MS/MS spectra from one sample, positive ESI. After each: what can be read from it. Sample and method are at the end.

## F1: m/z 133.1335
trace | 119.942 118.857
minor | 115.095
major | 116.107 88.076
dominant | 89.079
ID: Likely formula C6H16N2O ([M+H]+, ion C6H17N2O+). Some main peaks are unassigned, so the spectrum may be mixed. Retention 1.5 min.

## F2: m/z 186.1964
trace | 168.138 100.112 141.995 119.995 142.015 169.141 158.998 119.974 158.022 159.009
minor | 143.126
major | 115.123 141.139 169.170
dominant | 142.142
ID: Likely formula C10H23N3 ([M+H]+, ion C10H24N3+). (p = 0.90). Retention 1.6 min.
Peak assignments: 100.112: C6H14N+ loss of C4H10N2 | 115.123: C6H15N2+ loss of C4H9N | 141.139: C8H17N2+ loss of C2H7N | 169.170: C10H21N2+ loss of NH3

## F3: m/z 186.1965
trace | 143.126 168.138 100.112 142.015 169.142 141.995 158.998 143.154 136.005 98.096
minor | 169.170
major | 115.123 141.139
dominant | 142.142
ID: Likely formula C10H23N3 ([M+H]+, ion C10H24N3+). (p = 0.90). Retention 2.7 min.
Peak assignments: 100.112: C6H14N+ loss of C4H10N2 | 115.123: C6H15N2+ loss of C4H9N | 141.139: C8H17N2+ loss of C2H7N | 169.170: C10H21N2+ loss of NH3

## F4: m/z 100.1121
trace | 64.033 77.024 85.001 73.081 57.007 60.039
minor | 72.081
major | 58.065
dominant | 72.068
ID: Likely formula C6H13N ([M+H]+, ion C6H14N+). Some main peaks are unassigned, so the spectrum may be mixed. Retention 3.1 min.

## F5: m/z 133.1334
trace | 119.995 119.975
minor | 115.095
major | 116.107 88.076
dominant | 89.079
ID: Likely formula C6H16N2O ([M+H]+, ion C6H17N2O+). Some main peaks are unassigned, so the spectrum may be mixed. Retention 3.2 min.

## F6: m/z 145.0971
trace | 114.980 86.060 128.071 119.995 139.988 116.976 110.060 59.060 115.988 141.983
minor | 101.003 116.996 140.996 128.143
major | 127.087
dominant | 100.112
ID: Likely formula C6H12N2O2 ([M+H]+, ion C6H13N2O2+). Some main peaks are unassigned, so the spectrum may be mixed. Retention 3.2 min.

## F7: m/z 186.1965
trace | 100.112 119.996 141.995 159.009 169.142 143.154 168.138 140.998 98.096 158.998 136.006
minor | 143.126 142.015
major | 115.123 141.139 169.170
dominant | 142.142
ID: Likely formula C10H23N3 ([M+H]+, ion C10H24N3+). (p = 0.90). Retention 3.3 min.
Peak assignments: 98.096: C6H12N+ loss of C4H12N2 | 100.112: C6H14N+ loss of C4H10N2 | 115.123: C6H15N2+ loss of C4H9N | 141.139: C8H17N2+ loss of C2H7N | 143.154: C8H19N2+ loss of C2H5N | 169.170: C10H21N2+ loss of NH3

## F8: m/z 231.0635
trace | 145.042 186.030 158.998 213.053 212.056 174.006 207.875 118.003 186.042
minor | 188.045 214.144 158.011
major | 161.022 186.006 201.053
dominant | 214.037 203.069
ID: Candidate ion formulas, none certain: C8H12ClN4O2+ (82% of fragment height); C7H12N4O3P+ (85% of fragment height). Neutral losses: NH3 to 214.037, CO to 203.069, CH2O to 201.053, C2H7N to 186.006. Retention 3.8 min.

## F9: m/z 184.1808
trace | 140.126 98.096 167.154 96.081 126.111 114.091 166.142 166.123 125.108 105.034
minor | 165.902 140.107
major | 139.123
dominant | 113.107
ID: Ion formula probably C10H22N3+. This spectrum alone may not be enough to confirm it. (p = 0.84). Retention 3.9 min.
Peak assignments: 96.081: C6H10N+ loss of C4H12N2 | 98.096: C6H12N+ loss of C4H10N2 | 113.107: C6H13N2+ loss of C4H9N | 139.123: C8H15N2+ loss of C2H7N | 167.154: C10H19N2+ loss of NH3

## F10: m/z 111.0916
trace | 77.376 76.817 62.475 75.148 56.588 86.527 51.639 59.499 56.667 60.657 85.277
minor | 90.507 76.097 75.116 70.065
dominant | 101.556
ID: Ion formula probably C6H11N2+. Possibly formed in the source. Some main peaks are unassigned, so the spectrum may be mixed. Retention 4.1 min.

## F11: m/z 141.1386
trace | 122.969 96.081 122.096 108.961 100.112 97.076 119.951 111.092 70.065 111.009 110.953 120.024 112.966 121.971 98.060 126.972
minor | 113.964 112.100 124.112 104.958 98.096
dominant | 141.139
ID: Likely formula C8H16N2 ([M+H]+, ion C8H17N2+). (p = 0.75). Retention 4.1 min.
Peak assignments: 70.065: C4H8N+ loss of C4H9N | 96.081: C6H10N+ loss of C2H7N | 97.076: C5H9N2+ loss of C3H8 | 98.096: C6H12N+ loss of C2H5N | 100.112: C6H14N+ loss of C2H3N | 111.092: C6H11N2+ loss of C2H6 | 124.112: C8H14N+ loss of NH3 | 141.139: precursor

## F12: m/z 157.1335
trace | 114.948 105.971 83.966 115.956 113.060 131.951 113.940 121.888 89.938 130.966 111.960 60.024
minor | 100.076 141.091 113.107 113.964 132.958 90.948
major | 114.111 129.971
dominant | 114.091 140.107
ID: Ion formula probably C8H17N2O+. Another ion of the same compound would help confirm this. (p = 0.85). Retention 4.3 min.
Peak assignments: 100.076: C5H10NO+ loss of C3H7N | 113.107: C6H13N2+ loss of C2H4O | 114.091: C6H12NO+ loss of C2H5N | 140.107: C8H14NO+ loss of NH3

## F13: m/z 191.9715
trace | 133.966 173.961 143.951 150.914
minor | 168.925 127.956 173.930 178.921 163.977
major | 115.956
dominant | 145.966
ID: Neutral losses: CO to 163.977, CH2O2 to 145.966, CH2O2 + H2O to 127.956. Retention 4.5 min.

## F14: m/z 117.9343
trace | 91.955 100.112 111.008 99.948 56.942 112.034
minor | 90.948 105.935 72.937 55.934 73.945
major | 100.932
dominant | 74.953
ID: Reads as inorganic or metal-containing ion. (p = 0.80). Retention 4.5 min.

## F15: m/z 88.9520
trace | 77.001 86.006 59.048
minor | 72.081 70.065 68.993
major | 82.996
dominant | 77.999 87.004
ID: No annotation. Retention 4.5 min.

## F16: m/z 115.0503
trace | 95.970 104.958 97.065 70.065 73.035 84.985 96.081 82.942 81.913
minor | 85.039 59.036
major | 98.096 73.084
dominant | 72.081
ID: Likely formula C4H6N2O2 ([M+H]+, ion C4H7N2O2+). Some main peaks are unassigned, so the spectrum may be mixed. Retention 4.7 min.

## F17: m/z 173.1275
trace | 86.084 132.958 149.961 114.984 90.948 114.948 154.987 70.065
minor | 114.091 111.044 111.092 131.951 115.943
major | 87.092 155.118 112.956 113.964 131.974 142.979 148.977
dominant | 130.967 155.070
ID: Likely formula C8H16N2O2 ([M+H]+, ion C8H17N2O2+). Some main peaks are unassigned, so the spectrum may be mixed. Retention 5.3 min.

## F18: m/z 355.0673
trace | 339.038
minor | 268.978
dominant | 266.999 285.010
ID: Reads as siloxane background ion. (p = 0.95). Retention 5.3 min.

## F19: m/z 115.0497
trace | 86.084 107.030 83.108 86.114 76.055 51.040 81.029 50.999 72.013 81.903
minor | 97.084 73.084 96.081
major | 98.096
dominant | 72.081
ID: Likely formula C4H6N2O2 ([M+H]+, ion C4H7N2O2+). Some main peaks are unassigned, so the spectrum may be mixed. Retention 5.6 min.

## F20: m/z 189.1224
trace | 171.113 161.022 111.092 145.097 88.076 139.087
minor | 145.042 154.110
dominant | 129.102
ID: Ion formula probably C8H17N2O3+. (p = 0.70). Retention 5.8 min.
Peak assignments: 111.092: C6H11N2+ loss of C2H6O3 | 129.102: C6H13N2O+ loss of C2H4O2 | 171.113: C8H15N2O2+ loss of H2O

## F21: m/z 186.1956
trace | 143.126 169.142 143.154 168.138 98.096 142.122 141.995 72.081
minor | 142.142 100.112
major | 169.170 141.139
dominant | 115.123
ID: Likely formula C10H23N3 ([M+H]+, ion C10H24N3+). (p = 0.90). Retention 6.1 min.
Peak assignments: 98.096: C6H12N+ loss of C4H12N2 | 100.112: C6H14N+ loss of C4H10N2 | 115.123: C6H15N2+ loss of C4H9N | 141.139: C8H17N2+ loss of C2H7N | 143.154: C8H19N2+ loss of C2H5N | 169.170: C10H21N2+ loss of NH3

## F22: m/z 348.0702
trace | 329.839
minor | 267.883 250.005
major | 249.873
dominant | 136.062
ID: [M+H]+ of C10H14N5O7P; probably adenosine 5'-monophosphate, Nc1ncnc2c1ncn2C1OC(COP(=O)(O)O)C(O)C1O or a near isomer. (p = 0.83). Retention 6.9 min.
Peak assignments: 136.062: C5H6N5+
Possible structures for C10H14N5O7P [M+H]+ (probability): adenosine 5'-monophosphate, Nc1ncnc2c1ncn2C1OC(COP(=O)(O)O)C(O)C1O (0.20) | 2'-Adenylic acid, Nc1ncnc2c1ncn2C1OC(CO)C(O)C1OP(=O)(O)O (0.17) | 3'-AMP, Nc1ncnc2c1ncn2C1OC(CO)C(OP(=O)(O)O)C1O (0.14) | Nc1ncnc2c1ncn2C1OC2COP(O)(O)(O)OC2C1O (0.04) | Nc1ncnc2c1ncn2C1OC(C(O)P(=O)(O)O)C(O)C1O (0.04) | something else (0.41)

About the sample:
Source given for the study: environmental samples
Acquired on: LTQ Orbitrap Velos Pro
Microcosm type: abiotic
Setting: West Elk stream
Health: hydraulic fracturing unimpacted
Material: stream water
Time: day 7
Treatment: DBNPA biocide
Dataset: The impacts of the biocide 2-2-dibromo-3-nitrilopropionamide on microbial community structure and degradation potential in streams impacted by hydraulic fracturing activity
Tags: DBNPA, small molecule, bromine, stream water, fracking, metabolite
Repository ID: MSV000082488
